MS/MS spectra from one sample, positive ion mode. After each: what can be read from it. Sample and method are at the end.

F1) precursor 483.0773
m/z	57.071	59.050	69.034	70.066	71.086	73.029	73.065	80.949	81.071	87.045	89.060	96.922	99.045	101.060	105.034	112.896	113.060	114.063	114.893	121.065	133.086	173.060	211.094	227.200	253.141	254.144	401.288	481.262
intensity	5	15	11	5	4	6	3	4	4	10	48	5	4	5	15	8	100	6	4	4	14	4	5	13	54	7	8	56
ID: Small ions: 133.086 C6H13O3+, 113.060 C6H9O2+, 101.060 C5H9O2+, 89.060 C4H9O2+, 87.045 C4H7O2+, 73.029 C3H5O2+, 69.034 C4H5O+, 59.050 C3H7O+. No formula scored well. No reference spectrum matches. It comes off at 16.6 min.

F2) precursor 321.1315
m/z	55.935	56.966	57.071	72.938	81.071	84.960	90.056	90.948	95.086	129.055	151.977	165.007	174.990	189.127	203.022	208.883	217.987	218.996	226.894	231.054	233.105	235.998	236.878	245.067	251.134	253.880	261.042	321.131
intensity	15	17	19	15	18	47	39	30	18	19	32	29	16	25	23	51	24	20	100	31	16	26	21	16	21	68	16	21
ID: Small ions: 129.055 C6H9O3+, 95.086 C7H11+, 90.056 C3H8NO2+, 81.071 C6H9+, 57.071 C4H9+. No formula scored well. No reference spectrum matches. It comes off at 16.6 min.

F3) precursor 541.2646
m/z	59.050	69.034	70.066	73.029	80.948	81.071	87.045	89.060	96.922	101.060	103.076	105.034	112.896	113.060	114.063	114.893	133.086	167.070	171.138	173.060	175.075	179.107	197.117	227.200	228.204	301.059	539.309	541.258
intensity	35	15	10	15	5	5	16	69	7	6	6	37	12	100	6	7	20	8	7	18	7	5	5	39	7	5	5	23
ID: Small ions: 133.086 C6H13O3+, 113.060 C6H9O2+, 103.076 C5H11O2+, 101.060 C5H9O2+, 89.060 C4H9O2+, 87.045 C4H7O2+, 73.029 C3H5O2+, 70.066 C4H8N+, 69.034 C4H5O+, 59.050 C3H7O+. No formula scored well. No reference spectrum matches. It comes off at 16.6 min.

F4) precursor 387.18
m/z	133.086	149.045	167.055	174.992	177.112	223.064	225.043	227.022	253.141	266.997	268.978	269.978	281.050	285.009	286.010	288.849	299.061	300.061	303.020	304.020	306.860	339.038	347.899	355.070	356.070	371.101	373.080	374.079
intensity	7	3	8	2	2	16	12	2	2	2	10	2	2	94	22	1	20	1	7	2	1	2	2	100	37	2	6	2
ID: Likely siloxane background ion. Estimated probability 0.95. It comes off at 16.7 min.

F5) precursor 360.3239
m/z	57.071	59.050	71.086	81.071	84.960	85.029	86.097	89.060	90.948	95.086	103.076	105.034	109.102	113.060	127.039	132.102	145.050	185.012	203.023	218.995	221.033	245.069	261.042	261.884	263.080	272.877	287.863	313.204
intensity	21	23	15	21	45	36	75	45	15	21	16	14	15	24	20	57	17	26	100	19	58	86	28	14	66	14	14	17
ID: Small ions: 132.102 C6H14NO2+, 127.039 C6H7O3+, 113.060 C6H9O2+, 109.102 C8H13+, 103.076 C5H11O2+, 95.086 C7H11+, 89.060 C4H9O2+, 86.097 C5H12N+, 85.029 C4H5O2+, 81.071 C6H9+, 71.086 C5H11+, 57.071 C4H9+. No formula scored well. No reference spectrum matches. It comes off at 16.7 min.

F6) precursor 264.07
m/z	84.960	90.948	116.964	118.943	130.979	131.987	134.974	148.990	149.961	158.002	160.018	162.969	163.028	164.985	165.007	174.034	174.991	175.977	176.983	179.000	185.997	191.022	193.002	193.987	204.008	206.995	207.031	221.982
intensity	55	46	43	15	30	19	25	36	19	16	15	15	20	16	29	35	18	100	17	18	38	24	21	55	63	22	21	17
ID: Reads as iron adduct ion (FeC7H20N4OS+). Estimated probability 0.83. It comes off at 16.7 min.

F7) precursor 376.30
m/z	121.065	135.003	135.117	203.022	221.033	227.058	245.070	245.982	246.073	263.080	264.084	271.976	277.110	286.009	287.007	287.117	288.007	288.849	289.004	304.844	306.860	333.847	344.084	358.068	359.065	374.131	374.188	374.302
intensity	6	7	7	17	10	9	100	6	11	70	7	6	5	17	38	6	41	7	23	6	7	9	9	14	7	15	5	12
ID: Small ions: 135.117 C10H15+, 121.065 C8H9O+. No formula scored well. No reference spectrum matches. It comes off at 16.7 min.

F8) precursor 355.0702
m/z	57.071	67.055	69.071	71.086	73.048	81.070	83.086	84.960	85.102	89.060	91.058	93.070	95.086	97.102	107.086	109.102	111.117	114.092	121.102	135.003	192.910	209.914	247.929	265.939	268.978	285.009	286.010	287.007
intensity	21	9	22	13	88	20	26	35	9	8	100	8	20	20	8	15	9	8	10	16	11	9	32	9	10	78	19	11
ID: Small ions: 121.102 C9H13+, 114.092 C6H12NO+, 111.117 C8H15+, 109.102 C8H13+, 107.086 C8H11+, 97.102 C7H13+, 95.086 C7H11+, 93.070 C7H9+, 89.060 C4H9O2+, 85.102 C6H13+, 83.086 C6H11+, 81.070 C6H9+, 71.086 C5H11+, 69.071 C5H9+, 67.055 C5H7+, 57.071 C4H9+. No formula scored well. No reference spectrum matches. It comes off at 16.7 min.

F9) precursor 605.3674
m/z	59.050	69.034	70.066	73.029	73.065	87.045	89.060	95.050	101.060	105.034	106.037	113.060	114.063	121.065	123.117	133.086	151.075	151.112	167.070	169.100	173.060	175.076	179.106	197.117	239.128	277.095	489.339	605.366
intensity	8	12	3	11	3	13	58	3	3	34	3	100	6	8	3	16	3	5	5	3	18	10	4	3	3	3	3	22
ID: Small ions: 121.065 C8H9O+, 113.060 C6H9O2+, 89.060 C4H9O2+, 87.045 C4H7O2+, 73.029 C3H5O2+, 69.034 C4H5O+, 59.050 C3H7O+. No formula scored well. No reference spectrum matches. It comes off at 16.7 min.

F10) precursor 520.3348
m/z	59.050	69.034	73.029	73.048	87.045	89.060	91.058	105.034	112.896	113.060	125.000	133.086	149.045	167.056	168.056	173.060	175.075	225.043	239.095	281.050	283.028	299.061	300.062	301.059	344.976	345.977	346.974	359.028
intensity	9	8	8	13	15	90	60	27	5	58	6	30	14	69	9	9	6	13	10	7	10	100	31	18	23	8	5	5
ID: Small ions: 113.060 C6H9O2+, 89.060 C4H9O2+, 87.045 C4H7O2+, 73.029 C3H5O2+, 69.034 C4H5O+, 59.050 C3H7O+. No formula scored well. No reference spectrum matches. It comes off at 16.7 min.

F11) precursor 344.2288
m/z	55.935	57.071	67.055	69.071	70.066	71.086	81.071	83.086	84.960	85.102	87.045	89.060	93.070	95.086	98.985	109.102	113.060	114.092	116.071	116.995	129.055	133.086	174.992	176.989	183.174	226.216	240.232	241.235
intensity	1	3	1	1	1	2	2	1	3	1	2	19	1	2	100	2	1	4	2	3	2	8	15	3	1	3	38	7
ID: Small ions: 133.086 C6H13O3+, 89.060 C4H9O2+. No formula scored well. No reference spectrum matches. It comes off at 16.7 min.

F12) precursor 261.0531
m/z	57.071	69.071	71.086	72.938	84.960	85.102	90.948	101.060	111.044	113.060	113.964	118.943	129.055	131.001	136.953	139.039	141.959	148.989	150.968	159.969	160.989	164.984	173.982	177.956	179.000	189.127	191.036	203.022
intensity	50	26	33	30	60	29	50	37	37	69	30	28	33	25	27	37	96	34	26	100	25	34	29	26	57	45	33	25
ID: Small ions: 129.055 C6H9O3+, 113.060 C6H9O2+, 111.044 C6H7O2+, 101.060 C5H9O2+, 85.102 C6H13+, 71.086 C5H11+, 69.071 C5H9+, 57.071 C4H9+. No formula scored well. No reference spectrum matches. It comes off at 16.7 min.

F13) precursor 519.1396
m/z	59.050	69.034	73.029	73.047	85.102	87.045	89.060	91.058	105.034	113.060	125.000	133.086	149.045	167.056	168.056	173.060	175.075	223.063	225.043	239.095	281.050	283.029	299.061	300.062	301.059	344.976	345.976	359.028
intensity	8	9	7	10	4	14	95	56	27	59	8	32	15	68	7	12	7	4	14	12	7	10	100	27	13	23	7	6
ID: Likely metal adduct ion. Estimated probability 0.79. It comes off at 16.7 min.

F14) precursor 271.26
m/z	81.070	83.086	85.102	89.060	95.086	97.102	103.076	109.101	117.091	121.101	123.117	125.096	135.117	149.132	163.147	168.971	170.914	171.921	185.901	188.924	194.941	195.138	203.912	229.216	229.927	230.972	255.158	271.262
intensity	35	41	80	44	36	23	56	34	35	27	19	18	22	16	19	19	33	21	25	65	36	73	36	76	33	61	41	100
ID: No formula scored well. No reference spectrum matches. It comes off at 16.7 min.

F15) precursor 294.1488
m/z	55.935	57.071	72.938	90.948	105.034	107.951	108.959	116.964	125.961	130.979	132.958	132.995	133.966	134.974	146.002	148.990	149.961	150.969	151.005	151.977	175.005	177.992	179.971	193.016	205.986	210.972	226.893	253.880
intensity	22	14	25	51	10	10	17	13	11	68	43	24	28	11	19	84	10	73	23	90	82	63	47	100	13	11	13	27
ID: Small ions: 57.071 C4H9+. No formula scored well. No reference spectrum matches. It comes off at 16.7 min.

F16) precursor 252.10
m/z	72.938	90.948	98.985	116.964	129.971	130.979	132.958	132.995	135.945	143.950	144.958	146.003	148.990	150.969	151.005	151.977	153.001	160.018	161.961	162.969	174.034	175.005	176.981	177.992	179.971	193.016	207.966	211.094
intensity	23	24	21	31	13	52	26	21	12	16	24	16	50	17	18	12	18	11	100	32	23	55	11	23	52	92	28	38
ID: Reads as iron adduct ion (FeC7H22N3O3+). Estimated probability 0.85. It comes off at 16.7 min.

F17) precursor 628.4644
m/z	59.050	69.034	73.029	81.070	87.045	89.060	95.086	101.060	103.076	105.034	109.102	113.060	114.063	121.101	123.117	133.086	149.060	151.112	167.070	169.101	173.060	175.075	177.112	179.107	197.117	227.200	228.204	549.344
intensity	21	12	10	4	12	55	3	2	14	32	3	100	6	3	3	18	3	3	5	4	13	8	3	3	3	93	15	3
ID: Small ions: 113.060 C6H9O2+, 103.076 C5H11O2+, 89.060 C4H9O2+, 87.045 C4H7O2+, 73.029 C3H5O2+, 69.034 C4H5O+, 59.050 C3H7O+. No formula scored well. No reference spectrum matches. It comes off at 16.7 min.

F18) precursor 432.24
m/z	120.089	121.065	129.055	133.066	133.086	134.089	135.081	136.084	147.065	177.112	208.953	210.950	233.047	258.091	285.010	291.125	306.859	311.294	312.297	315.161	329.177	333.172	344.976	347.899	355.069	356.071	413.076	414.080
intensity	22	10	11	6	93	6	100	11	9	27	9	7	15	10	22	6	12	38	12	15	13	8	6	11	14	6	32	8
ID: Small ions: 133.086 C6H13O3+, 129.055 C6H9O3+, 121.065 C8H9O+. No formula scored well. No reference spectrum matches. It comes off at 16.7 min.

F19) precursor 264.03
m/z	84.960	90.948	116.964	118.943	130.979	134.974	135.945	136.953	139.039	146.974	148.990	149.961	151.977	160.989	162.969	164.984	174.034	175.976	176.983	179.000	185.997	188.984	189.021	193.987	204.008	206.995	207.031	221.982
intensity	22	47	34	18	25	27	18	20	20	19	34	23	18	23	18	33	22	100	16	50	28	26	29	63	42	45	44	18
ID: Reads as iron adduct ion (FeC9H15NO3Na+). Estimated probability 0.86. It comes off at 16.7 min.

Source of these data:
Organism or sample type: Theonella swinhoei
Acquired on: Q Exactive
Study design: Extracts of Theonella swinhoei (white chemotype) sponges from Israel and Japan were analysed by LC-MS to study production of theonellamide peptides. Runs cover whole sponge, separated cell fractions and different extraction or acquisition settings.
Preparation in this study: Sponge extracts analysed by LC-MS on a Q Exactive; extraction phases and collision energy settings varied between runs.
Project: Theonella swinhoei (white chemotype)
Repository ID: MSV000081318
